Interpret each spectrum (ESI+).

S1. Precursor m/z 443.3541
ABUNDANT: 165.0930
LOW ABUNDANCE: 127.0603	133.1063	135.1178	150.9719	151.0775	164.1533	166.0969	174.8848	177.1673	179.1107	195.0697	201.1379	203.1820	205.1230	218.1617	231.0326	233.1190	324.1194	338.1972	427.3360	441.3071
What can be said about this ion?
Best ion formula, uncertain: C29H47O3+. This scan alone may not settle the call. Some main peaks are unassigned, so the spectrum may be mixed. Retention 658 s.

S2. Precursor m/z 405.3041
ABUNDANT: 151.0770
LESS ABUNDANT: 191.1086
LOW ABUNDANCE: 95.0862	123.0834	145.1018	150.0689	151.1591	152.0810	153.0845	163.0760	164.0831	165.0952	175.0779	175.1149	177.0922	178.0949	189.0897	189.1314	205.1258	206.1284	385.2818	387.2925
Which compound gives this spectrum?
Candidate ion formulas, none certain: C22H45O4S+ (score 0.09, explains 68%). Retention 665 s.

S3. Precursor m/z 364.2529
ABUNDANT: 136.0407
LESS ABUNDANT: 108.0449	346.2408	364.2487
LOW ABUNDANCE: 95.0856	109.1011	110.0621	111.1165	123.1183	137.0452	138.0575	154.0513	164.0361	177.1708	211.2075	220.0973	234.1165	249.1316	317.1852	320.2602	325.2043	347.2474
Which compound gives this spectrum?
Best ion formula, uncertain: C18H38NO4S+. This scan alone may not settle the call. Retention 671 s.

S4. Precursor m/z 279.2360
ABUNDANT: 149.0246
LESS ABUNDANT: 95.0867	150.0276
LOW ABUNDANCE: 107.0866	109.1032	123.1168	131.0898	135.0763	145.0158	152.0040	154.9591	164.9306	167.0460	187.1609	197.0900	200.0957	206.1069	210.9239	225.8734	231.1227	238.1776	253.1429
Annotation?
Unknown. Retention 671 s.

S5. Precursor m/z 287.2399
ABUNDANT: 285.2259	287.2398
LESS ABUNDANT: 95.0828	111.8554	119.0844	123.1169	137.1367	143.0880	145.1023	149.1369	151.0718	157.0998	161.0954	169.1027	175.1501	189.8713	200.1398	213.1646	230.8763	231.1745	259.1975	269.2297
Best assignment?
Neutral losses: H2O to 269.2297. Retention 680 s.

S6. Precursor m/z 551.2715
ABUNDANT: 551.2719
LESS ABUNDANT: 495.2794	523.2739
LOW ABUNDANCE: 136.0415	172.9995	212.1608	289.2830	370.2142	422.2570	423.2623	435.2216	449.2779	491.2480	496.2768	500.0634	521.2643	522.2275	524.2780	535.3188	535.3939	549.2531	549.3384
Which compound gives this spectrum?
Neutral losses: CO to 523.2739, CH2O to 521.2643, C2H4O2 to 491.2480. Retention 698 s.

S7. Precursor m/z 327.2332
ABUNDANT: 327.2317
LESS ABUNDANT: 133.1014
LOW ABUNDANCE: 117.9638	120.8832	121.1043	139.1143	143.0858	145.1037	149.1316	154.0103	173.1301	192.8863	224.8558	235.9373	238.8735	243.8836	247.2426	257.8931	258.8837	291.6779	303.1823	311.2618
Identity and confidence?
Best ion formula, uncertain: C22H31O2+. This scan alone may not settle the call. Retention 700 s.

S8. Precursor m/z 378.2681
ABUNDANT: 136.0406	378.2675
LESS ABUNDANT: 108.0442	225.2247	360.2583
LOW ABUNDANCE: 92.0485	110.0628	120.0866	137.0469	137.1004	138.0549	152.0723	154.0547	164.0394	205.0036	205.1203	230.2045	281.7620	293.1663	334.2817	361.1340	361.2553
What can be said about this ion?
Neutral losses: H2O to 360.2583. Retention 703 s.

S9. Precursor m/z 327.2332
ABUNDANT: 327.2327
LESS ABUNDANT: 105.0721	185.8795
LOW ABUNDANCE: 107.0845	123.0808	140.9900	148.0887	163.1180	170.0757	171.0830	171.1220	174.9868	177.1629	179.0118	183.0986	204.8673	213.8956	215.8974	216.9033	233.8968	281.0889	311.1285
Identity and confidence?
Best ion formula, uncertain: C22H31O2+. This scan alone may not settle the call. Some main peaks are unassigned, so the spectrum may be mixed. Retention 714 s.

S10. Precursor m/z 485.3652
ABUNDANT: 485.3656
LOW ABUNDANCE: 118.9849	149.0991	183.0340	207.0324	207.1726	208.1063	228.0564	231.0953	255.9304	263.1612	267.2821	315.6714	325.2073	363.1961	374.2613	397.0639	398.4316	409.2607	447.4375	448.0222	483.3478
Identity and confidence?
Best ion formula, uncertain: C31H49O4+. This scan alone may not settle the call. Retention 730 s.

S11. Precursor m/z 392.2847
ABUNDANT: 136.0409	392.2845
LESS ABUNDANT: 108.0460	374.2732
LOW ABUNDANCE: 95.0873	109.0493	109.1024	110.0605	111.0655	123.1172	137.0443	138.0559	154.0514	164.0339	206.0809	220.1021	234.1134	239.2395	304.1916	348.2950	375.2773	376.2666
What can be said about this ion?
Neutral losses: H2O to 374.2732. Candidate ion formulas, none certain: C20H42NO4S+ (score 0.49, explains 76%). Retention 735 s.

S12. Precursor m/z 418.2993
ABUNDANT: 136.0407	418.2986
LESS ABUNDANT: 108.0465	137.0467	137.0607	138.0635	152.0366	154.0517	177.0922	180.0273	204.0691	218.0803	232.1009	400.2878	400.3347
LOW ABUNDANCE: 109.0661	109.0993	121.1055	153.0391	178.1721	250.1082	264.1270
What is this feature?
Neutral losses: H2O to 400.2878. Retention 745 s.

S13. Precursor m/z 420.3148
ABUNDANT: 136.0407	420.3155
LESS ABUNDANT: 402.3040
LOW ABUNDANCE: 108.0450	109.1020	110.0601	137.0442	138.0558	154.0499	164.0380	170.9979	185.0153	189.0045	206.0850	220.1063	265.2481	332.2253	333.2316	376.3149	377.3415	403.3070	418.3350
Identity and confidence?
Neutral losses: H2O to 402.3040. Small ions: 109.1020 C8H13+, 108.0450 C6H6NO+. Retention 783 s.

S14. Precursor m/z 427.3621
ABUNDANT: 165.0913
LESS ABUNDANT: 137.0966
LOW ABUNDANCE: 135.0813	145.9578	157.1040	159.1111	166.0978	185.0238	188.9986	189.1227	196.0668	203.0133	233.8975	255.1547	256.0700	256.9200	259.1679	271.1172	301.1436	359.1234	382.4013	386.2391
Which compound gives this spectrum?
Small ions: 137.0966 C9H13O+. Candidate ion formulas, none certain: C23H47N4O3+ (score 0.08, explains 43%). Retention 785 s.

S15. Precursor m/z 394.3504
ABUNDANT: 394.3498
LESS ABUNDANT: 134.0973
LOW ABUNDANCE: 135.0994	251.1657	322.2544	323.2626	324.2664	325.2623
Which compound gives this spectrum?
Best ion formula, uncertain: C21H48NO5+. The call may need more than this one scan. (p = 0.67). Retention 847 s.

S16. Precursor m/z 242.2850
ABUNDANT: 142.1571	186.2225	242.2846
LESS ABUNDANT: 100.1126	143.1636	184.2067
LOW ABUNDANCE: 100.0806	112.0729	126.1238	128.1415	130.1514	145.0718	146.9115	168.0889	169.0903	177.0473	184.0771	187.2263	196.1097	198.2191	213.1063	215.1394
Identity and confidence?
Best ion formula, uncertain: C16H36N+. Retention 968 s.

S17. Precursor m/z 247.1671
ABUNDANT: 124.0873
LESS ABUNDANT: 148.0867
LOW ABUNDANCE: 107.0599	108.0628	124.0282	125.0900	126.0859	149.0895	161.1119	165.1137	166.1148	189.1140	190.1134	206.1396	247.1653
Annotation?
Best ion formula, uncertain: C12H19N6+. (p = 0.74). Retention 973 s.
Annotated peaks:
247.1653 = precursor
189.1140 = C10H13N4+ loss of C2H6N2
165.1137 = C8H13N4+ loss of C4H6N2
148.0867 = C8H10N3+ loss of C4H9N3
124.0873 = C6H10N3+ loss of C6H9N3
107.0599 = C6H7N2+ loss of C6H12N4

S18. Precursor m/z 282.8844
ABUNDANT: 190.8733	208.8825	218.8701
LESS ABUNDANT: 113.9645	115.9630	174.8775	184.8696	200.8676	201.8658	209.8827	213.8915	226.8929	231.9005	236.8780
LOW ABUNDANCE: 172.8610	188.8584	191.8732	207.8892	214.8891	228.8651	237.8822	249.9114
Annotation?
Reads as inorganic or metal-containing ion. (p = 0.80). Retention 988 s.

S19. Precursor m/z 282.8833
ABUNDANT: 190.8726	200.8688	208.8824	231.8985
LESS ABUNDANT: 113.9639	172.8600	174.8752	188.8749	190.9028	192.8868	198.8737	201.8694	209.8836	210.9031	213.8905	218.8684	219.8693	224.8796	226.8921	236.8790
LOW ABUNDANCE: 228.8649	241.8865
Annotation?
Reads as inorganic or metal-containing ion. This scan alone may not settle the call. (p = 0.78). Retention 990 s.

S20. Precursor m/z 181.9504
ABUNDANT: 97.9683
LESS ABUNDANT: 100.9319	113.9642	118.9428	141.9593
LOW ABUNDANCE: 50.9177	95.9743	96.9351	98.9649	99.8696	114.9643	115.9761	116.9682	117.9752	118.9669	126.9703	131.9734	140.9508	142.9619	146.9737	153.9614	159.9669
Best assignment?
Reads as inorganic or metal-containing ion. (p = 0.80). Retention 994 s.

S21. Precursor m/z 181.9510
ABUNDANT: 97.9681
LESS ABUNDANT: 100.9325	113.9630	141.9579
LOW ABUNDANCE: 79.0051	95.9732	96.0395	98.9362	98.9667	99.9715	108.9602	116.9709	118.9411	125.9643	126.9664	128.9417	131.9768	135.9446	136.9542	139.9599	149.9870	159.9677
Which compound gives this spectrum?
Reads as inorganic or metal-containing ion. (p = 0.80). Retention 995 s.

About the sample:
Source: Homo sapiens
Acquired on: maXis
Study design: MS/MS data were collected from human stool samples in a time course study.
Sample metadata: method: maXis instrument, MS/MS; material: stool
Study: Human Stool Study from Human Stool
Keywords: Human, Time Course, Stool
